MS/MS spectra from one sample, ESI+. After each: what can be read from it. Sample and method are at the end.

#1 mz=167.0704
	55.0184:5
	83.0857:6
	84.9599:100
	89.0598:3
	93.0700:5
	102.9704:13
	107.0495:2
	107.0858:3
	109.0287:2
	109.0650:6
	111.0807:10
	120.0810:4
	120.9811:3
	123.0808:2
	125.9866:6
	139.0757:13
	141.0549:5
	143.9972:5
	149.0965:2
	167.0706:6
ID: Ion formula C9H11O3+; adduct and structure open. Some main peaks are unassigned, so the spectrum may be mixed. tR 126 s.

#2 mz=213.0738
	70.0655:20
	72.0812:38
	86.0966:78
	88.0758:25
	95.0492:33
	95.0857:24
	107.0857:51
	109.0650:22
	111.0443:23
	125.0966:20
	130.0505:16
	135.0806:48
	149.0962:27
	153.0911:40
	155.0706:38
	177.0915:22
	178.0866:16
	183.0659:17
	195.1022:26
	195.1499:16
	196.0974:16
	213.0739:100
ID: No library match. No formula scored well. Fragments with one fitting formula: 70.0655 C4H8N+. Often a marker: 70.0655 (proline immonium); isomers are possible. tR 124 s.

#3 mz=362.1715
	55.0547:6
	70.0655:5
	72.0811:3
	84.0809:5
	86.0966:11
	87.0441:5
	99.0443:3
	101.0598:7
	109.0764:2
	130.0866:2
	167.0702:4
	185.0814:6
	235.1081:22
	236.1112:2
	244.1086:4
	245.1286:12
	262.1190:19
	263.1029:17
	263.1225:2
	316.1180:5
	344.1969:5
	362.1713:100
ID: Ion formula probably C18H24N3O5+. (p = 0.60). tR 126 s.

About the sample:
Organism: Homo sapiens
MS platform: Q Exactive
Study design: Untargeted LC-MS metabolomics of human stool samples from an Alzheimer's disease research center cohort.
Material: stool
Data set: U19 Stanford ADRC Samples
